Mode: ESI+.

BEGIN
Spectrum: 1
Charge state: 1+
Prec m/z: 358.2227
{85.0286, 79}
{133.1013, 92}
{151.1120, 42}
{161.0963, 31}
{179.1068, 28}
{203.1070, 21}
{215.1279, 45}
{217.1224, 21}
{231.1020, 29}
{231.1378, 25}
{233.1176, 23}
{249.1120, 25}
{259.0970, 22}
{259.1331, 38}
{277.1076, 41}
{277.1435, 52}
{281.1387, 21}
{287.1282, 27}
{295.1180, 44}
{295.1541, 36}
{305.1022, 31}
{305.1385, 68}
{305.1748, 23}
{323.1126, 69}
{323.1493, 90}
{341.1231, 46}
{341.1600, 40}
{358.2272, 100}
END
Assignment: By mass alone: 151.1120 C10H15O+, 133.1013 C10H13+, 85.0286 C4H5O2+. RT 305 s.

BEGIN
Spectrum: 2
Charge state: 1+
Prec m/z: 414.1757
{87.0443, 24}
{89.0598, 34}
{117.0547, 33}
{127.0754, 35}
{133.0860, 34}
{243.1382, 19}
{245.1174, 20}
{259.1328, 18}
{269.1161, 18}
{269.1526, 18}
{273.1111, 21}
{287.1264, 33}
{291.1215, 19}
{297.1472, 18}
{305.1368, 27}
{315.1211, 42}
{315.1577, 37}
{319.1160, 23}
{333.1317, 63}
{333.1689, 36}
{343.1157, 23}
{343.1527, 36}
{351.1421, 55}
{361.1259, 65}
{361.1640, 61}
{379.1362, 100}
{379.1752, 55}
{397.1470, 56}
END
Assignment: The ion is C19H28NO9+. This scan alone may not settle the call. RT 308 s.

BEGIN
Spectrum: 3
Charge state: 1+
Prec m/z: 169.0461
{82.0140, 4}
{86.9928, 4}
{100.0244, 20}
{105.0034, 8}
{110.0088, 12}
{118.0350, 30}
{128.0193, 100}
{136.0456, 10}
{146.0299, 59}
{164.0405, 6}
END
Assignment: Likely magnesium adduct ion: MgC5H9N2O3+. Estimated probability 0.93. RT 33 s.

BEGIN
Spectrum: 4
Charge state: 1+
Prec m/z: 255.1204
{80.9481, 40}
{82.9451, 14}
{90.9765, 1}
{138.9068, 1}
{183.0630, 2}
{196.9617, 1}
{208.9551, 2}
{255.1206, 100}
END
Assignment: The ion is C11H20NaO5+. Another ion of the same compound would help confirm this. RT 37 s.

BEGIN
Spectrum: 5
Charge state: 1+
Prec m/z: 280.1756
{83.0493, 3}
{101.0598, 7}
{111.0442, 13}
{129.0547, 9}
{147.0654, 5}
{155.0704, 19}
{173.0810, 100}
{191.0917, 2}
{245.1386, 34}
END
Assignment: Losses from the precursor: H2O + NH3 to 245.1386. Peaks explained: 245.1386 C12H21O5+, 111.0442 C6H7O2+. C12H26NO6+; most likely C12H22O6 as [M+NH4]+. No structure assigned. Some main peaks are unassigned, so the spectrum may be mixed. RT 273 s.

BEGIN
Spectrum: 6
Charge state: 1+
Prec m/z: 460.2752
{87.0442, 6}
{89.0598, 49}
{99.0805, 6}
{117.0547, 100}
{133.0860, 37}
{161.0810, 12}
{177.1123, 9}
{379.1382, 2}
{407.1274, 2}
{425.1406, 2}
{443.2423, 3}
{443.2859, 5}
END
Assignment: Main product ions: 117.0547 C5H9O3+, 89.0598 C4H9O2+. Likely COC(=O)COCCOCCOCCOCCOCCOCCOCCOCCO (C19H38O11, [M+NH4]+). Estimated probability 0.73. RT 278 s.
Chance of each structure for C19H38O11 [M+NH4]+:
COC(=O)COCCOCCOCCOCCOCCOCCOCCOCCO (0.73)
O=C(O)CCOCCOCCOCCOCCOCCOCCOCCOCCO (0.05)
other (0.22)

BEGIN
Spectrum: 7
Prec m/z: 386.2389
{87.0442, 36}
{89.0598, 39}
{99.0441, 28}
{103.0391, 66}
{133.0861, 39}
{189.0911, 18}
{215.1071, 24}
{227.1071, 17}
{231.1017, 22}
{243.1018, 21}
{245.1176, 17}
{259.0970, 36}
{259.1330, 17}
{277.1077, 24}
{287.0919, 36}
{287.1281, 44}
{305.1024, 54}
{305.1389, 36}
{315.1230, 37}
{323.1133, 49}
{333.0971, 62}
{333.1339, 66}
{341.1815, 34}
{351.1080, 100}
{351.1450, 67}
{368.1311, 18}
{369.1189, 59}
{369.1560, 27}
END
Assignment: Losses from the precursor: C2H7N to 341.1815. C16H36NO9+; most likely C16H32O9 as [M+NH4]+. No structure assigned. Some main peaks are unassigned, so the spectrum may be mixed. RT 206 s.

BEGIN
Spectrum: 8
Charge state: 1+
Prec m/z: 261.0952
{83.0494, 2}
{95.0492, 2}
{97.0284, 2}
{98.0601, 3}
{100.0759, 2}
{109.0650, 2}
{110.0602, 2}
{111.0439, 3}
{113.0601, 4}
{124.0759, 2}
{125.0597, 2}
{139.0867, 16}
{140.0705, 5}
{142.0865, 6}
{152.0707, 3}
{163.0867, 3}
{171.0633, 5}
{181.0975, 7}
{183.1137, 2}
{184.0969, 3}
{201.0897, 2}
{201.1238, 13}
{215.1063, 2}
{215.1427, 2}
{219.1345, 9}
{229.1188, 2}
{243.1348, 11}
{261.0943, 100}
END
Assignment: By mass alone: 142.0865 C7H12NO2+, 140.0705 C7H10NO2+, 139.0867 C7H11N2O+. RT 54 s.

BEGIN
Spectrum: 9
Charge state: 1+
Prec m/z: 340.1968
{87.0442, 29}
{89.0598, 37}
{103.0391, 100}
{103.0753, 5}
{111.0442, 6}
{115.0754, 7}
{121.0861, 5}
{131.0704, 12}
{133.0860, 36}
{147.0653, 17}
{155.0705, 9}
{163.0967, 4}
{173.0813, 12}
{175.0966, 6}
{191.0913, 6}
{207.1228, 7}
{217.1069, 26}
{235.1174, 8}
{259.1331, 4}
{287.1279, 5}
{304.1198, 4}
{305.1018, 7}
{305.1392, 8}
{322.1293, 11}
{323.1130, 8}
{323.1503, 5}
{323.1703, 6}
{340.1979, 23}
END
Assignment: Main product ions: 173.0813 C8H13O4+, 147.0653 C6H11O4+, 133.0860 C6H13O3+, 103.0391 C4H7O3+, 89.0598 C4H9O2+, 87.0442 C4H7O2+. Tentatively 1,4,7,10,13,16,19-heptaoxacyclohenicosan-2-one, O=C1COCCOCCOCCOCCOCCOCCO1 (C14H26O8, [M+NH4]+). Estimated probability 0.60. RT 248 s.
Chance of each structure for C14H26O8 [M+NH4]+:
1,4,7,10,13,16,19-heptaoxacyclohenicosan-2-one, O=C1COCCOCCOCCOCCOCCOCCO1 (0.60)
other (0.40)

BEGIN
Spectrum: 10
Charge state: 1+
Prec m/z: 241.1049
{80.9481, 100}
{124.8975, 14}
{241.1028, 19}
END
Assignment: Ion formula probably C10H18NaO5+. Another ion of the same compound would help confirm this. Some main peaks are unassigned, so the spectrum may be mixed. RT 38 s.

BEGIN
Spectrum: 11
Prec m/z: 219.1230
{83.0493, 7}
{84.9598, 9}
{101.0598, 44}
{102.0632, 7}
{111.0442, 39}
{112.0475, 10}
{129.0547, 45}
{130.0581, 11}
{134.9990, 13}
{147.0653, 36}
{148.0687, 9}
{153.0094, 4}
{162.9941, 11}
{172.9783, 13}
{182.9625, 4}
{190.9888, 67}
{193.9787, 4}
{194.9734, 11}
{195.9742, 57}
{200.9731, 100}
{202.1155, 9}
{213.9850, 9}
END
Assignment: Fragment formulas: 147.0653 C6H11O4+, 129.0547 C6H9O3+, 111.0442 C6H7O2+, 101.0598 C5H9O2+. C10H19O5+; most likely C10H18O5 as [M+H]+. No structure assigned. RT 32 s.

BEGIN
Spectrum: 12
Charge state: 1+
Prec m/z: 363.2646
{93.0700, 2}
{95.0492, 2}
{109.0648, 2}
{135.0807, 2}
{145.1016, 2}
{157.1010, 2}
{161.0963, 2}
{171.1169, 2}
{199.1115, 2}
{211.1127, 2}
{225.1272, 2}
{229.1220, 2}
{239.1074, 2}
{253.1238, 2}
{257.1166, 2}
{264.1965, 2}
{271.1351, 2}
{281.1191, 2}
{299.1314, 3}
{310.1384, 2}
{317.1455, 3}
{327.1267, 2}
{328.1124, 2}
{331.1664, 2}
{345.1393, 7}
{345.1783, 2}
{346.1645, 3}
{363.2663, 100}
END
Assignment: Ion formula probably C21H35N2O3+. This scan alone may not settle the call. RT 248 s.

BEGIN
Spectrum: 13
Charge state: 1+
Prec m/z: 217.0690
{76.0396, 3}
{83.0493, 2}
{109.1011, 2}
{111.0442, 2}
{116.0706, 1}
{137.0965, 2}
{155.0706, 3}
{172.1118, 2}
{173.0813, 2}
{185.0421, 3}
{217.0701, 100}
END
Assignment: Losses from the precursor: CH4O to 185.0421. Ion formula probably C7H14NaO6+. This scan alone may not settle the call. RT 39 s.

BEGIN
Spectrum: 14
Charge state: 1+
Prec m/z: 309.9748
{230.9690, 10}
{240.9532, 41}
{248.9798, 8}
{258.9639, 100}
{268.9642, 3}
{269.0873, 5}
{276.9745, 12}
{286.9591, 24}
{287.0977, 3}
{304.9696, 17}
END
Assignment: Reads as inorganic or metal-containing ion. Estimated probability 0.80. RT 34 s.

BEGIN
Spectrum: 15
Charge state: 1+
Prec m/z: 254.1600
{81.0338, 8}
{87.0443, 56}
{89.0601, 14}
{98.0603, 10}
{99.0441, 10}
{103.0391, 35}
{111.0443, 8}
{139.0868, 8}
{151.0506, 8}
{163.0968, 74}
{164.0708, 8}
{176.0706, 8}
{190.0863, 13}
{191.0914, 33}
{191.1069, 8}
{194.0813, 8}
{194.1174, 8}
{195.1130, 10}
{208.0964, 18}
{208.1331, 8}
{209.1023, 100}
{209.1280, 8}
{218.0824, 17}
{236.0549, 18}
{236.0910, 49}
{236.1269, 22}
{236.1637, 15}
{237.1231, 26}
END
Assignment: Losses from the precursor: C2H7N to 209.1023, C3H9NO2 to 163.0968. Fragments: 209.1023 C8H17O6+, 163.0968 C7H15O4+. C10H24NO6+; most likely C10H20O6 as [M+NH4]+. No structure assigned. Estimated probability 0.77. RT 114 s.

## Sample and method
Source given for the study: environmental samples
Acquired on: Q Exactive
Preparation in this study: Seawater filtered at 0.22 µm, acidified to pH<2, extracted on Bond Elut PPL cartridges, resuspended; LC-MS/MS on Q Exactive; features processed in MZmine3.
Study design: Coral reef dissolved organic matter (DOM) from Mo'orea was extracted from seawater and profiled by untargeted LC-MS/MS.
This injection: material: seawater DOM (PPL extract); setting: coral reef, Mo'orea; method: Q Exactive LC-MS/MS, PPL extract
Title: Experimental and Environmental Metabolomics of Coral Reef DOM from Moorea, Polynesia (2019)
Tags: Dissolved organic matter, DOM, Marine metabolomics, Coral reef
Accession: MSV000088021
